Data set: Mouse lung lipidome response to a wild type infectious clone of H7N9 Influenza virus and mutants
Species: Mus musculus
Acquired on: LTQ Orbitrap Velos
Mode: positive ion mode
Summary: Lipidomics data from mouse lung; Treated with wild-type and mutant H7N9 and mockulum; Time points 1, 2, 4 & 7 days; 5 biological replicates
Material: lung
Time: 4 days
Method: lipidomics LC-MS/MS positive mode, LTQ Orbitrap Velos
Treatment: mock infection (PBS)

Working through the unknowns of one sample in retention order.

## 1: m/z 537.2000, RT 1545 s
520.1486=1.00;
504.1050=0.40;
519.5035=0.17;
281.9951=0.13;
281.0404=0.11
Likely siloxane background ion. A better scan would help confirm this.

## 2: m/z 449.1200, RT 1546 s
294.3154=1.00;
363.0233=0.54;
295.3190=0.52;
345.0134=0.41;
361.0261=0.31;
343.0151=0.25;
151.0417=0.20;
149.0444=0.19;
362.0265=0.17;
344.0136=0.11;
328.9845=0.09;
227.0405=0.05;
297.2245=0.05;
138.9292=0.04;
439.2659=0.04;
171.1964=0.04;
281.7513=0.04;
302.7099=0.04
Likely metal adduct ion.

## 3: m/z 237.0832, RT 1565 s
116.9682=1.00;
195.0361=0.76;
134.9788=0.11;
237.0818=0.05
Reads as calcium adduct ion (CaC8H21O3S+).

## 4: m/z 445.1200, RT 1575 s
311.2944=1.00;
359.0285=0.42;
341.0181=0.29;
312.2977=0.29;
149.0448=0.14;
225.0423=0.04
Likely siloxane background ion.

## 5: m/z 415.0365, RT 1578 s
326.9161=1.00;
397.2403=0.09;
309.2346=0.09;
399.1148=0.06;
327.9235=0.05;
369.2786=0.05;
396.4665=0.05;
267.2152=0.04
Likely inorganic or metal-containing ion. A better scan would help confirm this.

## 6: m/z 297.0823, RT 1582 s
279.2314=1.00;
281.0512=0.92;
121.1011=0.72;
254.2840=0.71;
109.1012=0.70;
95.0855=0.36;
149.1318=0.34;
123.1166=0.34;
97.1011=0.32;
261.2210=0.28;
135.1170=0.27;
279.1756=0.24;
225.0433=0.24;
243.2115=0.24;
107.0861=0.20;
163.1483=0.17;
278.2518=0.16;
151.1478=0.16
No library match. No formula scored well. By mass alone: 95.0855 C7H11+.

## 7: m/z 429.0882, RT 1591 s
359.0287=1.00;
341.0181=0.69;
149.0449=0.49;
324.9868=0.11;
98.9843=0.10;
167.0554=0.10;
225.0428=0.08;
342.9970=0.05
Likely siloxane background ion.

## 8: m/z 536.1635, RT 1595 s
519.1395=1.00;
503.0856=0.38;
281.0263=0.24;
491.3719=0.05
Likely siloxane background ion. A better scan would help confirm this.

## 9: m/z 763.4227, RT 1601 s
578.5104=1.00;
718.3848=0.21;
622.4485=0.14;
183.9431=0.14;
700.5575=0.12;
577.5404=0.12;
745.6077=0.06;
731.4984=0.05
Best ion formula, uncertain: C39H64NaO13+. Some main peaks are unassigned, so the spectrum may be mixed.

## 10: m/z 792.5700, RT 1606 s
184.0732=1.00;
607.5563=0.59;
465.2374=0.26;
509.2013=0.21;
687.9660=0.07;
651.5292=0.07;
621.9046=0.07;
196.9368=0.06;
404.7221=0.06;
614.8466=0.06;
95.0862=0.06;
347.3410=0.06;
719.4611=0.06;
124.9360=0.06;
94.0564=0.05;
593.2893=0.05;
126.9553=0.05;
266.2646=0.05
Best ion formula, uncertain: C42H83NO10P+. A better scan would help confirm this.
Annotated peaks: 95.0862 = C7H11+; 184.0732 = C5H15NO4P+

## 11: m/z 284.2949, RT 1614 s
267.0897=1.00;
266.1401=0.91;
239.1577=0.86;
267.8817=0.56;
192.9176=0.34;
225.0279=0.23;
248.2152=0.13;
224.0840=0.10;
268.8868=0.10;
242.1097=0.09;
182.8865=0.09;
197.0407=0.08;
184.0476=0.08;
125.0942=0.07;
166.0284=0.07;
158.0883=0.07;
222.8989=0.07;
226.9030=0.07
Best ion formula, uncertain: C18H38NO+. Some main peaks are unassigned, so the spectrum may be mixed.

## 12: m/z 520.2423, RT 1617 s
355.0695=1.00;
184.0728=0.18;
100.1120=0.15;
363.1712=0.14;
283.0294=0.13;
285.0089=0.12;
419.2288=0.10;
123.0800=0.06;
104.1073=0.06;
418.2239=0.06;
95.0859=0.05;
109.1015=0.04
Likely siloxane background ion.

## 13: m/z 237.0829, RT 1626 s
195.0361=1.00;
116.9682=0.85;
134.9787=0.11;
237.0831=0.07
Reads as calcium adduct ion (CaC8H21O3S+).

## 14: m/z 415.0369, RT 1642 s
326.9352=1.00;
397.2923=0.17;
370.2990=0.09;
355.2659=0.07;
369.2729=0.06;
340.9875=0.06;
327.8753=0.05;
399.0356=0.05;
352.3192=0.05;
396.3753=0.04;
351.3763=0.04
Likely inorganic or metal-containing ion. A better scan would help confirm this.

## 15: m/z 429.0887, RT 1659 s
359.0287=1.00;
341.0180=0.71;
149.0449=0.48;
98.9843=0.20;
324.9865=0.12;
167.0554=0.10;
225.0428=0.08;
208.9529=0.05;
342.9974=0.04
Likely siloxane background ion.

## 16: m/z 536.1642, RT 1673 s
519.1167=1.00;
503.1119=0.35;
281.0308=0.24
Likely siloxane background ion. A better scan would help confirm this.

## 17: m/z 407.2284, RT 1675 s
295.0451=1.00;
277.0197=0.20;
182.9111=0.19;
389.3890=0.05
The ion is C20H39O4S2+. A better scan would help confirm this. Some main peaks are unassigned, so the spectrum may be mixed.

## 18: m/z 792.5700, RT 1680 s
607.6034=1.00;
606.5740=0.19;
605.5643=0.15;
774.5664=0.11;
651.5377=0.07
Ion C42H83NO10P+, likely [M+H]+ of C42H82NO10P; structure open. Class: Glycerophospholipids. A better scan would help confirm this.
Annotated peaks: 605.5643 = C36H78O4P+; 607.6034 = C40H79O3+; 774.5664 = C42H81NO9P+

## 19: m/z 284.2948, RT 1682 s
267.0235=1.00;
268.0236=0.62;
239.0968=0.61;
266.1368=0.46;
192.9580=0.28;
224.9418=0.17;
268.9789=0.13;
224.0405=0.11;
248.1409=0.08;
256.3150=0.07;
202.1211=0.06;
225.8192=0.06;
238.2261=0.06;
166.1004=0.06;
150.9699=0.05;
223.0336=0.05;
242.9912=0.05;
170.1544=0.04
Best ion formula, uncertain: C18H38NO+. Some main peaks are unassigned, so the spectrum may be mixed.

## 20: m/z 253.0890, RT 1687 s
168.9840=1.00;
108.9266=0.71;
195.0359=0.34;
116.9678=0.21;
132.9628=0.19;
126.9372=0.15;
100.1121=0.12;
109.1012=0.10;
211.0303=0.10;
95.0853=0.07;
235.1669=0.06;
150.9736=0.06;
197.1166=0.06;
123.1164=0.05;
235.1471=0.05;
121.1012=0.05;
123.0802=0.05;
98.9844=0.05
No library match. No formula scored well. By mass alone: 123.1164 C9H15+, 109.1012 C8H13+, 95.0853 C7H11+.

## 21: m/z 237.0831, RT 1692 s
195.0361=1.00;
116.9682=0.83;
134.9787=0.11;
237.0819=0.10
Reads as calcium adduct ion (CaC8H21O3S+).

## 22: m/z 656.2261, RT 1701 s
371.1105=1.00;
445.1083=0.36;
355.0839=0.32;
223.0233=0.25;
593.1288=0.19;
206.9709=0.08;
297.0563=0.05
Likely siloxane background ion. A better scan would help confirm this.

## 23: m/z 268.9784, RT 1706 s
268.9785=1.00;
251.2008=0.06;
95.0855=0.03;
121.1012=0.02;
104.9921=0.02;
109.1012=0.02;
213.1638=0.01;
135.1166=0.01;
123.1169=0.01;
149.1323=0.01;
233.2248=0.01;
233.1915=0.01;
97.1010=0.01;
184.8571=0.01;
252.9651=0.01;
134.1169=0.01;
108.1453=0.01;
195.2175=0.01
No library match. No formula scored well.

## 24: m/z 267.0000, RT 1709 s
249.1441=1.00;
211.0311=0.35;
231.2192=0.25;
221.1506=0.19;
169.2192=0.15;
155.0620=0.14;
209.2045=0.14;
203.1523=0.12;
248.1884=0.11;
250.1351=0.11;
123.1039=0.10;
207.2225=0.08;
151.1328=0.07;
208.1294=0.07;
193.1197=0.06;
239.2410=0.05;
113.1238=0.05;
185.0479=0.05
Likely inorganic or metal-containing ion. A better scan would help confirm this.

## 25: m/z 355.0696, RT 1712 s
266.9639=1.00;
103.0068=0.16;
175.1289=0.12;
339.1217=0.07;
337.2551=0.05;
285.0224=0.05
Likely siloxane background ion. A better scan would help confirm this.
